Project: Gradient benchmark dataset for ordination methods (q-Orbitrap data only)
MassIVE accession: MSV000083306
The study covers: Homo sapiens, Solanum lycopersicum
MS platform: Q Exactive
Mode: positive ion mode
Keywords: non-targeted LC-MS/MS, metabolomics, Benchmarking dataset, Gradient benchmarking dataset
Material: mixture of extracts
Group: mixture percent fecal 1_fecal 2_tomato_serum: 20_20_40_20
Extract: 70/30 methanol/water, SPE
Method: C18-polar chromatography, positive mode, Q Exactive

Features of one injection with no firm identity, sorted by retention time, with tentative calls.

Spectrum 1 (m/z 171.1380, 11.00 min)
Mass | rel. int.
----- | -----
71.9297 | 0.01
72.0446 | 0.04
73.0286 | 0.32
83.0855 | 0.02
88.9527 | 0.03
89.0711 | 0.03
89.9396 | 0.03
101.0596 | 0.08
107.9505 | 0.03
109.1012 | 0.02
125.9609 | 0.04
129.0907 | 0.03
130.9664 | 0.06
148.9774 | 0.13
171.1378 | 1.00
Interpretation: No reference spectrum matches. No formula scored well. Fragments with one fitting formula: 129.0907 C7H13O2+, 109.1012 C8H13+, 101.0596 C5H9O2+, 83.0855 C6H11+, 73.0286 C3H5O2+.

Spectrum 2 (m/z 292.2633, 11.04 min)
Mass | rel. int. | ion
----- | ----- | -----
79.0540 | 0.02 | C6H7+
81.0337 | 0.14 | C5H5O+
81.0700 | 0.07 | C6H9+
83.0488 | 0.02 | C5H7O+
83.0857 | 0.02 | C6H11+
86.0966 | 0.11 | C5H12N+
95.0491 | 0.03 | C6H7O+
95.0853 | 0.04 | C7H11+
107.0849 | 0.02 | C8H11+
109.1016 | 0.03 | C8H13+
112.0755 | 0.09 | C6H10NO+
152.1093 | 0.02 | 
180.0338 | 0.02 | 
207.1757 | 0.02 | 
230.8135 | 0.02 | 
292.2635 | 1.00 | C19H34NO+ (precursor)
Interpretation: Probably FA 14:2 amide of piperidine, C19H33NO, as [M+H]+.

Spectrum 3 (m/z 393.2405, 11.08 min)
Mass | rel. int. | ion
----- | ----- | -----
81.0701 | 0.53 | C6H9+
83.0856 | 0.19 | C6H11+
93.0698 | 0.31 | C7H9+
95.0855 | 1.00 | C7H11+
97.1011 | 0.18 | C7H13+
105.0698 | 0.26 | C8H9+
107.0854 | 0.62 | C8H11+
109.1012 | 0.77 | C8H13+
119.0853 | 0.36 | C9H11+
121.1012 | 0.65 | 
123.1168 | 0.34 | C9H15+
133.1012 | 0.54 | C10H13+
135.1165 | 0.40 | 
145.1013 | 0.23 | C11H13+
147.1166 | 0.31 | C11H15+
149.1325 | 0.24 | C11H17+
159.1169 | 0.25 | C12H15+
161.1323 | 0.27 | C12H17+
163.1480 | 0.64 | C12H19+
173.1331 | 0.23 | C13H17+
175.1478 | 0.20 | C13H19+
177.1635 | 0.61 | C13H21+
187.1475 | 0.21 | C14H19+
189.1637 | 0.28 | C14H21+
191.1791 | 0.15 | C14H23+
201.1638 | 0.31 | C15H21+
203.1795 | 0.29 | C15H23+
215.1792 | 0.27 | C16H23+
217.1953 | 0.19 | C16H25+
229.1949 | 0.26 | 
241.1948 | 0.15 | C18H25+
243.2109 | 0.22 | C18H27+
255.2106 | 0.20 | C19H27+
269.2264 | 0.20 | C20H29+
297.2570 | 0.24 | 
311.2732 | 0.26 | 
Interpretation: Ion C21H38KO4+, likely [M+K]+ of C21H38O4; structure open. Another ion of the same compound would help confirm this.

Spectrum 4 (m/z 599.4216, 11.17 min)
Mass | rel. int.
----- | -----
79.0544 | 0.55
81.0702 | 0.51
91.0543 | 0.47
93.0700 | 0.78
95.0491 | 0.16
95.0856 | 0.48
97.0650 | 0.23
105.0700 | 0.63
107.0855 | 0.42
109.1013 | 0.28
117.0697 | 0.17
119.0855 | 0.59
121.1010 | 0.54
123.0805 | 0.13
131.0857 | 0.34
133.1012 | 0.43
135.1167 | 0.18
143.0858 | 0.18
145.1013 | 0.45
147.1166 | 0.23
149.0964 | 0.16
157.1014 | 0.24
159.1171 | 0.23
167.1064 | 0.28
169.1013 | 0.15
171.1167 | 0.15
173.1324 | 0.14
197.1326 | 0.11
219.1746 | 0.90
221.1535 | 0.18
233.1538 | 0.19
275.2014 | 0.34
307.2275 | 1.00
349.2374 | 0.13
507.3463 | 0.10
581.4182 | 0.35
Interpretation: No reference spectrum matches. Candidate ion formulas, none certain: C39H55N2O3+, score 0.37. Fragments with one fitting formula: 173.1324 C13H17+, 171.1167 C13H15+, 169.1013 C13H13+, 159.1171 C12H15+, 157.1014 C12H13+, 149.0964 C10H13O+, 147.1166 C11H15+, 145.1013 C11H13+, 143.0858 C11H11+, 133.1012 C10H13+, 131.0857 C10H11+, 123.0805 C8H11O+, 119.0855 C9H11+, 117.0697 C9H9+, 109.1013 C8H13+, 107.0855 C8H11+, 105.0700 C8H9+, 97.0650 C6H9O+, 95.0856 C7H11+, 95.0491 C6H7O+, 93.0700 C7H9+, 91.0543 C7H7+, 81.0702 C6H9+, 79.0544 C6H7+. Often a marker: 91.0543 (benzyl or tropylium); isomers are possible.

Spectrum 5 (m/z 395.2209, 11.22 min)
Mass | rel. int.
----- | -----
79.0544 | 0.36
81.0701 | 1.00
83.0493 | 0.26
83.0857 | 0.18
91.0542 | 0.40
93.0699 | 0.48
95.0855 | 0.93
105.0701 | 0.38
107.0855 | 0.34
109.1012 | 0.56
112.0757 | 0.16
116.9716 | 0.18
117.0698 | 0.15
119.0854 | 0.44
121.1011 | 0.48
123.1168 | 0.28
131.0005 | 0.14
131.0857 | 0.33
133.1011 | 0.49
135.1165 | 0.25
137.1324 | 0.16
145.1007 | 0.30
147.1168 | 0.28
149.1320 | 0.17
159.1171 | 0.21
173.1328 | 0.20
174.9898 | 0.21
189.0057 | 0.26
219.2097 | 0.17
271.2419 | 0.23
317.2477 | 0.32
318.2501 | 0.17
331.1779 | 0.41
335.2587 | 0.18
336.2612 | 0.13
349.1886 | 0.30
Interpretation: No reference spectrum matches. Candidate ion formulas, none certain: C17H35N2O6S+, score 0.11. Fragments with one fitting formula: 173.1328 C13H17+, 159.1171 C12H15+, 149.1320 C11H17+, 147.1168 C11H15+, 145.1007 C11H13+, 137.1324 C10H17+, 133.1011 C10H13+, 131.0857 C10H11+, 123.1168 C9H15+, 119.0854 C9H11+, 117.0698 C9H9+, 112.0757 C6H10NO+, 109.1012 C8H13+, 107.0855 C8H11+, 105.0701 C8H9+, 95.0855 C7H11+, 93.0699 C7H9+, 91.0542 C7H7+, 83.0857 C6H11+, 83.0493 C5H7O+, 81.0701 C6H9+, 79.0544 C6H7+. Often a marker: 91.0542 (benzyl or tropylium); isomers are possible.

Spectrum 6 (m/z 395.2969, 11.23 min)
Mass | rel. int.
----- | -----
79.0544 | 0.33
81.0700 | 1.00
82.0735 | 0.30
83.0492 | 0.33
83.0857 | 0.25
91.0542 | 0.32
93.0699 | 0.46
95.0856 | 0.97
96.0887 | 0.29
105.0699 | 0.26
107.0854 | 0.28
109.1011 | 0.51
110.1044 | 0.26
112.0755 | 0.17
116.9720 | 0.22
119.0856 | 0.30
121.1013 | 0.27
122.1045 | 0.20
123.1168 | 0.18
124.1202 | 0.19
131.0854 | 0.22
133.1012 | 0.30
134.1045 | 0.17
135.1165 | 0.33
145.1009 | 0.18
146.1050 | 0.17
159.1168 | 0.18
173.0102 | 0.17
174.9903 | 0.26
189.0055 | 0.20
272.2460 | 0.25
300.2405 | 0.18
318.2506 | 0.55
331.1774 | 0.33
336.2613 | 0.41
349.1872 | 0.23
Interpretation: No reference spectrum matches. No formula scored well. Fragments with one fitting formula: 159.1168 C12H15+, 145.1009 C11H13+, 133.1012 C10H13+, 131.0854 C10H11+, 123.1168 C9H15+, 119.0856 C9H11+, 112.0755 C6H10NO+, 109.1011 C8H13+, 107.0854 C8H11+, 105.0699 C8H9+, 95.0856 C7H11+, 93.0699 C7H9+, 91.0542 C7H7+, 83.0857 C6H11+, 83.0492 C5H7O+, 81.0700 C6H9+, 79.0544 C6H7+. Often a marker: 91.0542 (benzyl or tropylium); isomers are possible.

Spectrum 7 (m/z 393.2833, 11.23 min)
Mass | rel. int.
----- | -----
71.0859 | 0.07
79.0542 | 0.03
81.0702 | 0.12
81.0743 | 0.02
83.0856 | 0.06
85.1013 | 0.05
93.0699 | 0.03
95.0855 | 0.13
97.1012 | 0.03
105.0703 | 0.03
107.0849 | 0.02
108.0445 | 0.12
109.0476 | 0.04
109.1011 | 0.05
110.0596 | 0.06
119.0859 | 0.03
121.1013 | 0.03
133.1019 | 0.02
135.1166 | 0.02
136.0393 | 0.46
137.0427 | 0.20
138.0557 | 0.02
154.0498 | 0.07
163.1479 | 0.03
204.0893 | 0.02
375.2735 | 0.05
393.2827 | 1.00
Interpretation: Tentative composition C23H38NO4+. The selected precursor is its M+1 isotope peak.

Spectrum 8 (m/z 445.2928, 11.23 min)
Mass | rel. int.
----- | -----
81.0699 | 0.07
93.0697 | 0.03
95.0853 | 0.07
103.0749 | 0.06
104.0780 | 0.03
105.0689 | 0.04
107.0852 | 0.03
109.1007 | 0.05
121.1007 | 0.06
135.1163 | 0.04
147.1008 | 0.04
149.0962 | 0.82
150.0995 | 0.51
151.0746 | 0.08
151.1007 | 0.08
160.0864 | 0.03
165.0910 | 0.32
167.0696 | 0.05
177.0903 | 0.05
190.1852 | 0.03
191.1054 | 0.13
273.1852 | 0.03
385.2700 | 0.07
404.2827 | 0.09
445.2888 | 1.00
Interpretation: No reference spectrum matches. No formula scored well. Fragments with one fitting formula: 149.0962 C10H13O+, 109.1007 C8H13+, 103.0749 C5H11O2+, 95.0853 C7H11+, 81.0699 C6H9+.

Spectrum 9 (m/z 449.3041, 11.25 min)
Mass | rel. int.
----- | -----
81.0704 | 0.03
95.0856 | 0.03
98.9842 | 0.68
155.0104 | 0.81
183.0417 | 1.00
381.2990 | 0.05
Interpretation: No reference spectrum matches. Candidate ion formulas, none certain: C23H46O6P+, score 0.16.

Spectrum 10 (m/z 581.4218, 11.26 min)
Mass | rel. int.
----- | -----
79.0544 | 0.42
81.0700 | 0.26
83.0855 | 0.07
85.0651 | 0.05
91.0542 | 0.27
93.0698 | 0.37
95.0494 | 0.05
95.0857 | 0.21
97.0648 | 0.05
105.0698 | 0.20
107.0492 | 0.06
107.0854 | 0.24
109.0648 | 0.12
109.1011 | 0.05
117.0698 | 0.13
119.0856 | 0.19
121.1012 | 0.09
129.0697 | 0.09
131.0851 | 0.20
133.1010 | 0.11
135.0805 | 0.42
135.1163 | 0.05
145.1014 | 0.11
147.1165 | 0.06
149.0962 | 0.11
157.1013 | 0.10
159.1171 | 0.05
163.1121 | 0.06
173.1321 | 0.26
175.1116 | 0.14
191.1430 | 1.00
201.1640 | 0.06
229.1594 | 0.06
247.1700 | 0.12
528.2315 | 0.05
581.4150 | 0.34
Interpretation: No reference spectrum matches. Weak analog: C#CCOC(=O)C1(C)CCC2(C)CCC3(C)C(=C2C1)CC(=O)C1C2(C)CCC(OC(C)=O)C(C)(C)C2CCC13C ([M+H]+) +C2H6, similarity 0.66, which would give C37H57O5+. Candidate ion formulas, none certain: C37H57O5+, score 0.35. Fragments with one fitting formula: 173.1321 C13H17+, 163.1121 C11H15O+, 157.1013 C12H13+, 149.0962 C10H13O+, 147.1165 C11H15+, 145.1014 C11H13+, 135.0805 C9H11O+, 133.1010 C10H13+, 131.0851 C10H11+, 129.0697 C10H9+, 119.0856 C9H11+, 117.0698 C9H9+, 109.0648 C7H9O+, 107.0854 C8H11+, 107.0492 C7H7O+, 105.0698 C8H9+, 95.0857 C7H11+, 93.0698 C7H9+, 91.0542 C7H7+, 83.0855 C6H11+, 81.0700 C6H9+, 79.0544 C6H7+. Often a marker: 91.0542 (benzyl or tropylium); isomers are possible.

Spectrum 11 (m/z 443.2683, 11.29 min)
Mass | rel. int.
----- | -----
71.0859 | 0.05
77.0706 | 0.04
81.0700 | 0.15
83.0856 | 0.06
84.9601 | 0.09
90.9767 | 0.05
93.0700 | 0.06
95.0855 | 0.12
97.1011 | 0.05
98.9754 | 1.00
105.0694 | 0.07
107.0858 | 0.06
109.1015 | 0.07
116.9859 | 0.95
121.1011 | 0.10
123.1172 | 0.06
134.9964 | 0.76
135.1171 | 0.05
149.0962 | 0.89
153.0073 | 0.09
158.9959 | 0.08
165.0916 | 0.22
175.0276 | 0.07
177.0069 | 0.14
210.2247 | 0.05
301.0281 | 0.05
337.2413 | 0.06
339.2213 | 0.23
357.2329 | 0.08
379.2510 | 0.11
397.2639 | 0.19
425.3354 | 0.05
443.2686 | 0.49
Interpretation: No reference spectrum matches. No formula scored well. Mass differences fit CH2O2 + H2O to 379.2510. Fragments with one fitting formula: 165.0916 C10H13O2+, 149.0962 C10H13O+, 123.1172 C9H15+, 109.1015 C8H13+, 107.0858 C8H11+, 105.0694 C8H9+, 97.1011 C7H13+, 95.0855 C7H11+, 93.0700 C7H9+, 83.0856 C6H11+, 81.0700 C6H9+.

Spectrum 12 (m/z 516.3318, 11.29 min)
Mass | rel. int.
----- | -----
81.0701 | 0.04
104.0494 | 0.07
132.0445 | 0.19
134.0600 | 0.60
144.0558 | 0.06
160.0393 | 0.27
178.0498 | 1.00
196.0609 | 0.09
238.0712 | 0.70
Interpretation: Tentative composition C31H48O4P+. The selected precursor is its M+1 isotope peak.

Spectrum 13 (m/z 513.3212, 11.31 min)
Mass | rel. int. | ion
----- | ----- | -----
79.0544 | 0.05 | C6H7+
81.0700 | 0.13 | C6H9+
85.0650 | 0.04 | C5H9O+
93.0698 | 0.08 | C7H9+
95.0855 | 0.10 | C7H11+
107.0853 | 0.05 | C8H11+
109.1006 | 0.07 | C8H13+
119.0858 | 0.03 | 
121.1011 | 0.10 | 
123.1169 | 0.05 | C9H15+
133.1013 | 0.06 | C10H13+
135.1167 | 0.05 | 
142.0269 | 0.06 | 
149.1324 | 0.04 | 
151.0753 | 0.09 | C9H11O2+
154.0626 | 0.09 | 
167.0700 | 0.04 | 
169.0867 | 0.07 | C9H13O3+
181.0869 | 0.06 | C10H13O3+
182.0569 | 0.05 | 
195.1013 | 0.05 | C11H15O3+
197.0807 | 1.00 | C10H13O4+
205.0865 | 0.04 | 
231.1027 | 0.07 | 
237.1117 | 0.08 | C13H17O4+
256.2618 | 0.05 | 
451.5202 | 0.04 | 
495.3052 | 0.05 | 
Interpretation: Tentative composition C31H45O6+.

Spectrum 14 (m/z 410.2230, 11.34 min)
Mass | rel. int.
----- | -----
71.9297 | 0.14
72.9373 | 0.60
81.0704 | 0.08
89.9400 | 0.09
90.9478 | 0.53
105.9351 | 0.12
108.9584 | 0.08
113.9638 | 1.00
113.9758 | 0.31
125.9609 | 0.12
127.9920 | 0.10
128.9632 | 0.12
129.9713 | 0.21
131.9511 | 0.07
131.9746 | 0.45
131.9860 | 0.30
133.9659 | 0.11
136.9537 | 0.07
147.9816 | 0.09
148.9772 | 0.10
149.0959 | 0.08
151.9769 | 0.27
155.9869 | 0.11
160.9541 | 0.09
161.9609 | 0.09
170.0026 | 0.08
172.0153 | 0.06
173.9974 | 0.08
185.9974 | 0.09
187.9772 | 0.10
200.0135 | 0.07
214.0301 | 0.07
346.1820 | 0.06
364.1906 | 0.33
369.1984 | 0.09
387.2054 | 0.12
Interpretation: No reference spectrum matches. No formula scored well. Fragments with one fitting formula: 149.0959 C10H13O+, 81.0704 C6H9+.

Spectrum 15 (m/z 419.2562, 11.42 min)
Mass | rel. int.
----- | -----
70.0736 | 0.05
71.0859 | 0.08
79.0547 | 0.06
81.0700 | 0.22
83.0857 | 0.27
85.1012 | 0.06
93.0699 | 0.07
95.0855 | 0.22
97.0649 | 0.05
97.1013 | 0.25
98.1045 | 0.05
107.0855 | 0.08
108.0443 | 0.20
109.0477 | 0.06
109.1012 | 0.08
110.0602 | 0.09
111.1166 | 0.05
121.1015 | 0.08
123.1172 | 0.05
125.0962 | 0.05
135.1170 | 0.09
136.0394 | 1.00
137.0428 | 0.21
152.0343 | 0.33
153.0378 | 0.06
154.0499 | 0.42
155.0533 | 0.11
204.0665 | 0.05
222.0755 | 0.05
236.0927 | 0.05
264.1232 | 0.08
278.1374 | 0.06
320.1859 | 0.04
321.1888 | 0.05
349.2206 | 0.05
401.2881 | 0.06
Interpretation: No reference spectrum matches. No formula scored well. Fragments with one fitting formula: 154.0499 C7H8NO3+, 123.1172 C9H15+, 110.0602 C6H8NO+, 109.1012 C8H13+, 108.0443 C6H6NO+, 107.0855 C8H11+, 97.1013 C7H13+, 95.0855 C7H11+, 93.0699 C7H9+, 85.1012 C6H13+, 83.0857 C6H11+, 81.0700 C6H9+, 79.0547 C6H7+, 71.0859 C5H11+.
